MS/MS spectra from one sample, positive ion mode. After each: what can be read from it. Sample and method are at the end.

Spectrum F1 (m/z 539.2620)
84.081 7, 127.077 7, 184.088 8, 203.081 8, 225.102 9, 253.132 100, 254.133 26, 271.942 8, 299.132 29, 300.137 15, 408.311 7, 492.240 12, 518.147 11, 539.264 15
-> Low-mass fragments fit 84.081 C5H10N+. No confident formula. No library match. It comes off at 6.2 min.

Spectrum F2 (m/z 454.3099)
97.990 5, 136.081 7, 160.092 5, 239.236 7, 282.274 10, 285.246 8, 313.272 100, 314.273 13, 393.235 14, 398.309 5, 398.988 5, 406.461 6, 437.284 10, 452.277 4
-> Neutral losses: NH3 to 437.284. Tentative formulas, best first: C24H44N3O3S+ 0.33. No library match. It comes off at 6.0 min.

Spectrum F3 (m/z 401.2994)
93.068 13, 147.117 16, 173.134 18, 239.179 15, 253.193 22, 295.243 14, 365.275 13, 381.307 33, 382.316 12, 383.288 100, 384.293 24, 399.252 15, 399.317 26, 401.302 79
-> Neutral losses: H2O to 383.288. Low-mass fragments fit 147.117 C11H15+. No confident formula. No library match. It comes off at 4.7 min.

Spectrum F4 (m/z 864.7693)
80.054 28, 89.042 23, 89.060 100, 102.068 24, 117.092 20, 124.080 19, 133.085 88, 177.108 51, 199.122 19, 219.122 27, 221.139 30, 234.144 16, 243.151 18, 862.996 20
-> Low-mass fragments fit 117.092 C6H13O2+, 89.060 C4H9O2+. No confident formula. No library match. It comes off at 4.3 min.

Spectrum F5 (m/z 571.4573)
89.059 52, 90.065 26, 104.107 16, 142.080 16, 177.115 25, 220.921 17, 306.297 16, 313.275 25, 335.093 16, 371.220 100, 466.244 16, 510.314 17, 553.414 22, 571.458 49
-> Low-mass fragments fit 104.107 C5H14NO+, 89.059 C4H9O2+. No confident formula. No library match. It comes off at 6.7 min.

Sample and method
Organism or sample type: Homo sapiens
Mass spectrometer: impact
Extract: ethanol-water (9:1)
Method: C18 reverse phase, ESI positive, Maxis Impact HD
Clinical group: healthy
Time: day 2
Material: feces
Dataset: Malawi Legume Study
Keywords: Stool, metabolomics
